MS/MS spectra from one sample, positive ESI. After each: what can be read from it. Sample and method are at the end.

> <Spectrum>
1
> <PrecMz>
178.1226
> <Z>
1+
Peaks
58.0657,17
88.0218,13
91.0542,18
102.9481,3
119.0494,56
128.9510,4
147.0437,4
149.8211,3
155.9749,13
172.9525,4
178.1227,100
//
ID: Ion formula C11H16NO+; adduct and structure open. This scan alone may not settle the call. RT 4.2 min.
Fragment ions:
178.1227 = C11H16NO+ (precursor)
119.0494 = C8H7O+ (loss of C3H9N)
91.0542 = C7H7+ (loss of C4H9NO)
58.0657 = C3H8N+ (loss of C8H8O)
Candidates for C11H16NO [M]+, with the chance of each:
0.20 trimethyl(phenacyl)azanium, C[N+](C)(C)CC(=O)c1ccccc1
0.16 (3-formylphenyl)methyl-trimethylazanium, C[N+](C)(C)Cc1cccc(C=O)c1
0.15 (2-formylphenyl)methyl-trimethylazanium, C[N+](C)(C)Cc1ccccc1C=O
0.03 (4-formylphenyl)methyl-trimethylazanium, C[N+](C)(C)Cc1ccc(C=O)cc1
0.46 not listed

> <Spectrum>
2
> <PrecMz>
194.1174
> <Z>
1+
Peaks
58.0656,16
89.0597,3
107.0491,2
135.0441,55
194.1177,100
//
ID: [M]+ of C11H16NO2; best candidate, uncertain: (4-carboxyphenyl)methyl-trimethylazanium, C[N+](C)(C)Cc1ccc(C(=O)O)cc1. RT 4.2 min.
Fragment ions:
194.1177 = C11H16NO2+ (precursor)
135.0441 = C8H7O2+ (loss of C3H9N)
107.0491 = C7H7O+ (loss of C4H9NO)
58.0656 = C3H8N+ (loss of C8H8O2)
Candidates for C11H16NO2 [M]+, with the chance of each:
0.58 (4-carboxyphenyl)methyl-trimethylazanium, C[N+](C)(C)Cc1ccc(C(=O)O)cc1
0.06 (3-carboxyphenyl)methyl-trimethylazanium, C[N+](C)(C)Cc1cccc(C(=O)O)c1
0.36 not listed

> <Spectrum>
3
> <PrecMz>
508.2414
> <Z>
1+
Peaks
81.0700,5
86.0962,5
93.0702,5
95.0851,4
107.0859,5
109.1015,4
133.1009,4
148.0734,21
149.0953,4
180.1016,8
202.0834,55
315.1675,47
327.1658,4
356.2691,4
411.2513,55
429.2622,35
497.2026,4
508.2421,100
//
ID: Tentative composition C26H35N3NaO6+. Another ion of the same compound would help confirm this. RT 4.2 min.
Fragment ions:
508.2421 = C26H35N3NaO6+ (precursor)
429.2622 = C24H35N3O4+•
356.2691 = C22H34N3O+ (loss of C4HNaO5)
315.1675 = C16H24N2NaO3+ (loss of C10H11NO3)
202.0834 = C10H13NNaO2+
180.1016 = C10H14NO2+
149.0953 = C10H13O+
148.0734 = C7H11NNaO+
133.1009 = C10H13+
109.1015 = C8H13+
107.0859 = C8H11+
95.0851 = C7H11+
93.0702 = C7H9+
86.0962 = C5H12N+
81.0700 = C6H9+

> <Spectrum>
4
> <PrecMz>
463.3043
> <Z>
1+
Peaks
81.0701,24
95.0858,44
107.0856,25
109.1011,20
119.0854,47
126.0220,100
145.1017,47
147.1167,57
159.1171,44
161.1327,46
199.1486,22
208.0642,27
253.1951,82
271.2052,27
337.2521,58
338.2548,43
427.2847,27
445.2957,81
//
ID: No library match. No formula scored well. Neutral losses: 2 H2O to 427.2847. Fragments with one fitting formula: 161.1327 C12H17+, 159.1171 C12H15+, 147.1167 C11H15+, 145.1017 C11H13+, 119.0854 C9H11+, 109.1011 C8H13+, 107.0856 C8H11+, 95.0858 C7H11+, 81.0701 C6H9+. RT 4.2 min.

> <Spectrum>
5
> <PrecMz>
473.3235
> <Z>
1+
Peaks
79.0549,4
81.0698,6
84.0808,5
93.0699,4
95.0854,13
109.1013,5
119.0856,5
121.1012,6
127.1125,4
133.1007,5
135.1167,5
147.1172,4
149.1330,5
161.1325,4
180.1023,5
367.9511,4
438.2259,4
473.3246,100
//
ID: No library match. No formula scored well. Fragments with one fitting formula: 161.1325 C12H17+, 149.1330 C11H17+, 147.1172 C11H15+, 135.1167 C10H15+, 133.1007 C10H13+, 127.1125 C8H15O+, 121.1012 C9H13+, 119.0856 C9H11+, 109.1013 C8H13+, 95.0854 C7H11+, 93.0699 C7H9+, 84.0808 C5H10N+, 81.0698 C6H9+, 79.0549 C6H7+. RT 4.2 min.

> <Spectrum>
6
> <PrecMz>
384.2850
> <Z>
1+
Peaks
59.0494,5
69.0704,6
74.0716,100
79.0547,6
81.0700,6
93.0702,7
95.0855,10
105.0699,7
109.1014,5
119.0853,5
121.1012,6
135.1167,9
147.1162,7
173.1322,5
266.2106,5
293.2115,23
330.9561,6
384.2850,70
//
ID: Tentative composition C20H38N3O4+. RT 4.2 min.
Fragment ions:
384.2850 = C20H38N3O4+ (precursor)
293.2115 = C18H29O3+ (loss of C2H9N3O)
266.2106 = C16H28NO2+ (loss of C4H10N2O2)
173.1322 = C13H17+
147.1162 = C11H15+
135.1167 = C10H15+
121.1012 = C9H13+
119.0853 = C9H11+
109.1014 = C8H13+
105.0699 = C8H9+
95.0855 = C7H11+
93.0702 = C7H9+
81.0700 = C6H9+
79.0547 = C6H7+
69.0704 = C5H9+
59.0494 = C3H7O+

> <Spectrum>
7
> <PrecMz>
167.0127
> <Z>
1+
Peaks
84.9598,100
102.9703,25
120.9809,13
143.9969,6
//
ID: Likely inorganic or metal-containing ion. RT 4.2 min.

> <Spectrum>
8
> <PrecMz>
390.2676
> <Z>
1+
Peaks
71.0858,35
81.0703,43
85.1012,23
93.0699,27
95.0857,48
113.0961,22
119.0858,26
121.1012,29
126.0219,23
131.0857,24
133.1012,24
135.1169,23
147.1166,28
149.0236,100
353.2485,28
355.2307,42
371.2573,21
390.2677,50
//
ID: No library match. Ranked ion formulas (unconfirmed): C20H40NO4S+ 0.85. Top candidate: [M+H]+ of C20H39NO4S. Under C20H40NO4S+: peaks explained: 355.2307 C20H35O3S+, 147.1166 C11H15+, 135.1169 C10H15+, 133.1012 C10H13+, 131.0857 C10H11+, 126.0219 C2H8NO3S+, 121.1012 C9H13+, 119.0858 C9H11+, 113.0961 C7H13O+, 95.0857 C7H11+, 93.0699 C7H9+, 85.1012 C6H13+, 81.0703 C6H9+, 71.0858 C5H11+. Neutral losses: H2O + NH3 to 355.2307. RT 4.3 min.

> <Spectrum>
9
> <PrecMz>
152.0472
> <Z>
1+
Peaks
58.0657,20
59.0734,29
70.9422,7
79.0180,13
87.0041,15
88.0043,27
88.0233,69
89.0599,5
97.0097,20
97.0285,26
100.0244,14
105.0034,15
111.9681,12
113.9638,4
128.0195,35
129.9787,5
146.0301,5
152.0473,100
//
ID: Ion formula C6H11KNO+; adduct and structure open. Another ion of the same compound would help confirm this. Some main peaks are unassigned, so the spectrum may be mixed. RT 4.3 min.

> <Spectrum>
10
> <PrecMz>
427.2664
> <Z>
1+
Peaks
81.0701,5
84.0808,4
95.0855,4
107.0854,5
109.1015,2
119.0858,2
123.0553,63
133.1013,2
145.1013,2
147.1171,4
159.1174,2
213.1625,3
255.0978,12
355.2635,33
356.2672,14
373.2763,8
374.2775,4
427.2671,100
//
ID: Ion formula C21H40NaO7+; adduct and structure open. Another ion of the same compound would help confirm this. RT 4.3 min.

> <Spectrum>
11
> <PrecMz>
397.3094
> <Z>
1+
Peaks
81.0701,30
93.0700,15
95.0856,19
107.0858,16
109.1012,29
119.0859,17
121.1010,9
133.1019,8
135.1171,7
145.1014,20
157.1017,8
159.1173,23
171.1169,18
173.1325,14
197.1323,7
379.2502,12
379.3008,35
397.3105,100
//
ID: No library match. No formula scored well. Fragments with one fitting formula: 173.1325 C13H17+, 171.1169 C13H15+, 159.1173 C12H15+, 157.1017 C12H13+, 145.1014 C11H13+, 135.1171 C10H15+, 133.1019 C10H13+, 121.1010 C9H13+, 119.0859 C9H11+, 109.1012 C8H13+, 107.0858 C8H11+, 95.0856 C7H11+, 93.0700 C7H9+, 81.0701 C6H9+. RT 4.3 min.

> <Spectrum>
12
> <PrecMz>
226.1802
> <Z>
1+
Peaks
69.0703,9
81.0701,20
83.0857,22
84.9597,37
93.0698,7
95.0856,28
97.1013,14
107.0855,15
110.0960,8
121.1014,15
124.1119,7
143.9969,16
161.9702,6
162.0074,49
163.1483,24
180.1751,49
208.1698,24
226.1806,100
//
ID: Tentative composition C13H24NO2+. RT 4.3 min.
Fragment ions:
226.1806 = C13H24NO2+ (precursor)
208.1698 = C13H22NO+ (loss of H2O)
180.1751 = C12H22N+ (loss of CH2O2)
163.1483 = C12H19+ (loss of CH5NO2)
124.1119 = C8H14N+ (loss of C5H10O2)
121.1014 = C9H13+ (loss of C4H11NO2)
110.0960 = C7H12N+ (loss of C6H12O2)
107.0855 = C8H11+ (loss of C5H13NO2)
97.1013 = C7H13+ (loss of C6H11NO2)
95.0856 = C7H11+ (loss of C6H13NO2)
93.0698 = C7H9+ (loss of C6H15NO2)
83.0857 = C6H11+ (loss of C7H13NO2)
81.0701 = C6H9+ (loss of C7H15NO2)
69.0703 = C5H9+ (loss of C8H15NO2)

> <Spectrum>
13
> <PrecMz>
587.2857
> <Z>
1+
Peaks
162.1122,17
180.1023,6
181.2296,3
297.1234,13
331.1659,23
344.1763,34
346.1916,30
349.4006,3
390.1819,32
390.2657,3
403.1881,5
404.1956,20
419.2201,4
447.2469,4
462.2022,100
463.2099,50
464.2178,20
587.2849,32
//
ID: Ion C33H39N4O6+, likely [M+H]+ of C33H38N4O6; structure open. Class: Tetrapyrroles and derivatives. RT 4.3 min.
Fragment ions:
587.2849 = C33H39N4O6+ (precursor)
464.2178 = C26H30N3O5+ (loss of C7H9NO)
462.2022 = C26H28N3O5+ (loss of C7H11NO)
404.1956 = C24H26N3O3+ (loss of C9H13NO3)
403.1881 = C21H27N2O6+ (loss of C12H12N2)
390.1819 = C23H24N3O3+ (loss of C10H15NO3)
346.1916 = C22H24N3O+
344.1763 = C22H22N3O+
331.1659 = C18H23N2O4+
297.1234 = C17H17N2O3+
180.1023 = C10H14NO2+
162.1122 = C7H16NO3+
Candidates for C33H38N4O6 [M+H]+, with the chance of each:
0.12 C=CC1=C(C)C(=O)NC1=CC1=NC(=Cc2[nH]c(CC3NC(=O)C(CC)=C3C)c(C)c2CCC(=O)O)C(CCC(=O)O)=C1C (in silico)
0.88 not listed

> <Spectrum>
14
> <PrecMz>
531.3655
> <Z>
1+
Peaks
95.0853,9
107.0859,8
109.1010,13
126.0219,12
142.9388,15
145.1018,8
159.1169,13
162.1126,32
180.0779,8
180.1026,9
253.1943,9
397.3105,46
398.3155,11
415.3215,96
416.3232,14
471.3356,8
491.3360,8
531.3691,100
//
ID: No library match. No formula scored well. Fragments with one fitting formula: 162.1126 C7H16NO3+, 159.1169 C12H15+, 145.1018 C11H13+, 109.1010 C8H13+, 107.0859 C8H11+, 95.0853 C7H11+. RT 4.3 min.

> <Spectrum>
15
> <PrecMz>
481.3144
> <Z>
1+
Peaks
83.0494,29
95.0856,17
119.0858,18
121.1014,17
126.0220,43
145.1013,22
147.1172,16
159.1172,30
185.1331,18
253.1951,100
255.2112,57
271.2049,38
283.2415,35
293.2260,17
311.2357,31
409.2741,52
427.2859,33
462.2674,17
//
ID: Ion C27H45O7+, likely [M+H]+ of C27H44O7; structure open. Class: Steroids and steroid derivatives. RT 4.3 min.
Fragment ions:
427.2859 = C27H39O4+ (loss of 3 H2O)
409.2741 = C27H37O3+ (loss of H8O4)
283.2415 = C21H31+ (loss of C6H14O7)
271.2049 = C19H27O+
255.2112 = C19H27+
253.1951 = C19H25+
185.1331 = C14H17+
159.1172 = C12H15+
147.1172 = C11H15+
145.1013 = C11H13+
121.1014 = C9H13+
119.0858 = C9H11+
95.0856 = C7H11+
83.0494 = C5H7O+

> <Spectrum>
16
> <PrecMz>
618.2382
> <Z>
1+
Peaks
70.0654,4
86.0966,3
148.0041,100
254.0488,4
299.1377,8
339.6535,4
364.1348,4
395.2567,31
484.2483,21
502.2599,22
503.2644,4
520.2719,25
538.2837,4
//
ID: Tentatively 3-Sulfocholyltaurine, CC(CCC(=O)NCCS(=O)(=O)O)C1CCC2C3C(O)CC4CC(OS(=O)(=O)O)CCC4(C)C3CC(O)C12C or a related isomer (C26H45NO10S2, [M+Na]+). Class: Steroids and steroid derivatives. RT 4.3 min.
Fragment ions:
520.2719 = C26H43NNaO6S+ (loss of H2O4S)
502.2599 = C25H42O8S+•
148.0041 = C2H7NNaO3S+
70.0654 = C4H8N+
Candidates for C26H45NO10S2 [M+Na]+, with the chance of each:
0.14 3-Sulfocholyltaurine, CC(CCC(=O)NCCS(=O)(=O)O)C1CCC2C3C(O)CC4CC(OS(=O)(=O)O)CCC4(C)C3CC(O)C12C
0.09 CC(CCC(=O)NCCS(=O)(=O)O)C1CCC2C3C(OS(=O)(=O)O)CC4CC(O)CCC4(C)C3CC(O)C12C
0.07 CC(CCC(=O)NCCS(=O)(=O)O)C1CCC2C3C(OS(=O)(=O)O)C(O)C4CC(O)CCC4(C)C3CCC12C
0.70 not listed

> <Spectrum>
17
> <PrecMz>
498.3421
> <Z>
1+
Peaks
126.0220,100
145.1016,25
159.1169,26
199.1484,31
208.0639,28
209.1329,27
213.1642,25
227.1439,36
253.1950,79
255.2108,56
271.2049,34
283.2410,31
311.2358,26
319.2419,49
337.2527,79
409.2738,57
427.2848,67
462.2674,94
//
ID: Ion C27H48NO7+, likely [M+NH4]+ of C27H44O7; structure open. Class: Steroids and steroid derivatives. RT 4.3 min.
Fragment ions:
427.2848 = C27H39O4+ (loss of H9NO3)
409.2738 = C27H37O3+ (loss of H11NO4)
337.2527 = C24H33O+ (loss of C3H15NO6)
319.2419 = C24H31+ (loss of C3H17NO7)
271.2049 = C19H27O+
255.2108 = C19H27+
253.1950 = C19H25+
227.1439 = C16H19O+
213.1642 = C16H21+
209.1329 = C16H17+
199.1484 = C15H19+
159.1169 = C12H15+
145.1016 = C11H13+

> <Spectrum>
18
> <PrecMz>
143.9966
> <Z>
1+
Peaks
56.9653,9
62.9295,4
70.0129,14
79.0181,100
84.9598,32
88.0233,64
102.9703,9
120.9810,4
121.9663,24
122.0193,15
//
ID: Likely inorganic or metal-containing ion. This scan alone may not settle the call. RT 4.4 min.

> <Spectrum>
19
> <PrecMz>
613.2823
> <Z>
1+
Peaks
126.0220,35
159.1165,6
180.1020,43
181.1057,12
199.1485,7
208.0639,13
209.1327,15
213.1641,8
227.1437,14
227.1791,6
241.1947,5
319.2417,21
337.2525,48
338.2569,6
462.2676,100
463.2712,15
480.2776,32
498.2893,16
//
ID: Ion formula C26H49N2O10S2+; adduct and structure open. Class: Steroids and steroid derivatives. RT 4.4 min.
Fragment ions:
241.1947 = C18H25+
227.1791 = C17H23+
227.1437 = C16H19O+
213.1641 = C16H21+
208.0639 = C7H14NO4S+
199.1485 = C15H19+
180.1020 = C10H14NO2+
159.1165 = C12H15+
126.0220 = C2H8NO3S+

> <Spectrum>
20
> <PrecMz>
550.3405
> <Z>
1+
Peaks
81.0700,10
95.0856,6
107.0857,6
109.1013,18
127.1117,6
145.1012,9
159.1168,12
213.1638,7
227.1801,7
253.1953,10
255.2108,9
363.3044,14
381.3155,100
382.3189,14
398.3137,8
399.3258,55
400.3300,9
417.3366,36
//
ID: Ion C27H52NO8S+, likely [M+NH4]+ of C27H48O8S; structure open. RT 4.4 min.

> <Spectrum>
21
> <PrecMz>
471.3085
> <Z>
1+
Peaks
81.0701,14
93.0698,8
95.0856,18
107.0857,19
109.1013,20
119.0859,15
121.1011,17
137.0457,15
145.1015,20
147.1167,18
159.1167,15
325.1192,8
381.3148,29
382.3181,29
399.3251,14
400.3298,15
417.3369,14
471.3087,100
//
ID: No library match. No formula scored well. Fragments with one fitting formula: 159.1167 C12H15+, 147.1167 C11H15+, 145.1015 C11H13+, 137.0457 C5H5N4O+, 121.1011 C9H13+, 119.0859 C9H11+, 109.1013 C8H13+, 107.0857 C8H11+, 95.0856 C7H11+, 93.0698 C7H9+, 81.0701 C6H9+. RT 4.4 min.

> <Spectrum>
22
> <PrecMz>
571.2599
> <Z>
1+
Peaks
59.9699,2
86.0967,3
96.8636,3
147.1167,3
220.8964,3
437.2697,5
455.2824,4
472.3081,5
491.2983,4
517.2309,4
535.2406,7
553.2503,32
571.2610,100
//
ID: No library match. Ranked ion formulas (unconfirmed): C29H44KN2O5S+ 0.23. Neutral losses: H2O to 553.2503, 2 H2O to 535.2406. Fragments with one fitting formula: 147.1167 C11H15+, 86.0967 C5H12N+. RT 4.4 min.

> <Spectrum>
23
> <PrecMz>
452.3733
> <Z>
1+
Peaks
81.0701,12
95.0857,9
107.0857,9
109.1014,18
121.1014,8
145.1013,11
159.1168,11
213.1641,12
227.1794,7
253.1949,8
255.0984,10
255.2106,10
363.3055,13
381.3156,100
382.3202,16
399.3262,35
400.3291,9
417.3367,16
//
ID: Ion C27H50NO4+, likely [M+NH4]+ of C27H46O4; structure open. Class: Steroids and steroid derivatives. RT 4.4 min.
Fragment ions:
417.3367 = C27H45O3+ (loss of H2O + NH3)
399.3262 = C27H43O2+ (loss of 2 H2O + NH3)
381.3156 = C27H41O+ (loss of H9NO3)
363.3055 = C27H39+ (loss of H11NO4)
227.1794 = C17H23+
213.1641 = C16H21+
159.1168 = C12H15+
145.1013 = C11H13+
121.1014 = C9H13+
109.1014 = C8H13+
107.0857 = C8H11+
95.0857 = C7H11+
81.0701 = C6H9+
Candidates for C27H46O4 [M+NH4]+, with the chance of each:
0.12 3alpha,7alpha,12alpha-trihydroxy-5beta-cholestan-26-al, CC(C=O)CCCC(C)C1CCC2C3C(O)CC4CC(O)CCC4(C)C3CC(O)C12C
0.04 5-Cholestene-3beta,7alpha,12alpha,25-tetrol, CC(CCCC(C)(C)O)C1CCC2C3C(O)C=C4CC(O)CCC4(C)C3CC(O)C12C
0.03 CC(CCC(O)C(C)(C)O)C1CCC2C3C(O)CC4CC(=O)CCC4(C)C3CCC12C
0.81 not listed

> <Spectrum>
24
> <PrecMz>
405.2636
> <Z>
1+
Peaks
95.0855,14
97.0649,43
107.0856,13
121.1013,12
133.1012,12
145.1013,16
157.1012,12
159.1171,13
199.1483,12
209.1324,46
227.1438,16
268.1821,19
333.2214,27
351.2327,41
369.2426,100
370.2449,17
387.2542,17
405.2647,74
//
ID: Tentatively 7alpha,12alpha-dihydroxy-3-oxochol-4-en-24-oate, CC(CCC(=O)O)C1CCC2C3C(O)CC4=CC(=O)CCC4(C)C3CC(O)C12C or a related isomer (C24H36O5, [M+H]+). Class: Steroids and steroid derivatives. RT 4.4 min.
Fragment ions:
405.2647 = C24H37O5+ (precursor)
387.2542 = C24H35O4+ (loss of H2O)
369.2426 = C24H33O3+ (loss of 2 H2O)
351.2327 = C24H31O2+ (loss of 3 H2O)
333.2214 = C24H29O+ (loss of H8O4)
268.1821 = C19H24O+•
227.1438 = C16H19O+ (loss of C8H18O4)
209.1324 = C16H17+ (loss of C8H20O5)
199.1483 = C15H19+
159.1171 = C12H15+
157.1012 = C12H13+
145.1013 = C11H13+
133.1012 = C10H13+
121.1013 = C9H13+
107.0856 = C8H11+
97.0649 = C6H9O+
95.0855 = C7H11+
Candidates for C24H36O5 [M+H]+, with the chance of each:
0.36 7alpha,12alpha-dihydroxy-3-oxochol-4-en-24-oate, CC(CCC(=O)O)C1CCC2C3C(O)CC4=CC(=O)CCC4(C)C3CC(O)C12C
0.12 3alpha,12alpha-Dihydroxy-6-oxo-5beta-chol-7-en-24-oic Acid, CC(CCC(=O)O)C1CCC2C3=CC(=O)C4CC(O)CCC4(C)C3CC(O)C21C
0.52 not listed

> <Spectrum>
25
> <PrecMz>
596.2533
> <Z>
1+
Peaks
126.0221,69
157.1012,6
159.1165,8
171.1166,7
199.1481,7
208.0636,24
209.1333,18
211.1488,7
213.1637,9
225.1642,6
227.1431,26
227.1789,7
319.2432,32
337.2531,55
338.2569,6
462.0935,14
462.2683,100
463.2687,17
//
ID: Tentatively 3-Sulfocholyltaurine, CC(CCC(=O)NCCS(=O)(=O)O)C1CCC2C3C(O)CC4CC(OS(=O)(=O)O)CCC4(C)C3CC(O)C12C or a related isomer (C26H45NO10S2, [M+H]+). Class: Steroids and steroid derivatives. RT 4.4 min.
Fragment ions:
462.2683 = C22H40NO9+ (loss of C4H6OS2)
337.2531 = C24H33O+
319.2432 = C24H31+
227.1789 = C17H23+
227.1431 = C16H19O+
225.1642 = C17H21+
213.1637 = C16H21+
211.1488 = C16H19+
209.1333 = C16H17+
208.0636 = C7H14NO4S+
199.1481 = C15H19+
171.1166 = C13H15+
159.1165 = C12H15+
157.1012 = C12H13+
126.0221 = C2H8NO3S+
Candidates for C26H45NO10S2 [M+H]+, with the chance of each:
0.26 3-Sulfocholyltaurine, CC(CCC(=O)NCCS(=O)(=O)O)C1CCC2C3C(O)CC4CC(OS(=O)(=O)O)CCC4(C)C3CC(O)C12C
0.13 CC(CCC(=O)NCCS(=O)(=O)O)C1CCC2C3C(OS(=O)(=O)O)CC4CC(O)CCC4(C)C3CC(O)C12C
0.06 CC(CCC(=O)NCCS(=O)(=O)O)C1CCC2C3C(OS(=O)(=O)O)C(O)C4CC(O)CCC4(C)C3CCC12C
0.55 not listed
